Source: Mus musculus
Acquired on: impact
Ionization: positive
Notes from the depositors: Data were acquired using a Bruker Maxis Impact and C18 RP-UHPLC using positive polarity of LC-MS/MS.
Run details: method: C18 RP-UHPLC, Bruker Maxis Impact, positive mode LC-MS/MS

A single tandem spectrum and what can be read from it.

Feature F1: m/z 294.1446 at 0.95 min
70.0660/14 "C4H8N+", 83.0619/11, 84.0450/29 "C4H6NO+", 84.0813/32 "C5H10N+", 91.0552/25, 116.0703/9 "C5H10NO2+", 119.0494/35 "C8H7O+", 120.0801/100,
129.1017/53, 130.1022/9, 136.0756/90 "C8H10NO+", 137.0789/8, 141.1013/17 "C7H13N2O+", 143.1183/11 "C7H15N2O+", 147.0445/13 "C9H7O2+", 158.0923/11 "C6H12N3O2+",
166.0873/32, 169.0979/23, 175.1190/20, 186.0912/15 "C12H12NO+", 240.1337/14 "C11H18N3O3+ (loss of C3H2O)", 276.1305/13
Result: [M+H]+ of C14H19N3O4; a weak lead is Gln-Phe, NC(=O)CCC(N)C(=O)NC(Cc1ccccc1)C(=O)O or something close to it. Class: Carboxylic acids and derivatives. Confidence 0.51.
Ranked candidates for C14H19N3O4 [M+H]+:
Gln-Phe, NC(=O)CCC(N)C(=O)NC(Cc1ccccc1)C(=O)O: 0.51
something else: 0.49
